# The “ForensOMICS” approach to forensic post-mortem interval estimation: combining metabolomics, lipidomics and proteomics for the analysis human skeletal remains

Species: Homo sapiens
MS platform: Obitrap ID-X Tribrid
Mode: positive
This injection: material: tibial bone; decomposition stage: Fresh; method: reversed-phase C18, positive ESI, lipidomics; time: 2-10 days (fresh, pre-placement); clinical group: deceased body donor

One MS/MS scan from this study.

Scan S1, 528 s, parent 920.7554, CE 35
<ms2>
<Peak mass_to_charge="95.0855" int="30" ion="C7H11+"/>
<Peak mass_to_charge="109.1011" int="24" ion="C8H13+"/>
<Peak mass_to_charge="465.3582" int="19" ion="C28H49O5+"/>
<Peak mass_to_charge="467.3747" int="25" ion="C28H51O5+"/>
<Peak mass_to_charge="491.3745" int="39" ion="C30H51O5+"/>
<Peak mass_to_charge="493.3906" int="24" ion="C30H53O5+"/>
<Peak mass_to_charge="531.4052" int="24" ion="C33H55O5+"/>
<Peak mass_to_charge="575.5044" int="100" ion="C37H67O4+"/>
<Peak mass_to_charge="577.5185" int="19" ion="C37H69O4+"/>
<Peak mass_to_charge="587.4684" int="23" ion="C37H63O5+"/>
<Peak mass_to_charge="591.4983" int="40" ion="C37H67O5+"/>
<Peak mass_to_charge="613.4839" int="35"/>
<Peak mass_to_charge="615.4992" int="33" ion="C39H67O5+"/>
<Peak mass_to_charge="631.4942" int="33" ion="C39H67O6+"/>
</ms2>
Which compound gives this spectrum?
Tentative composition C55H102NO9+.
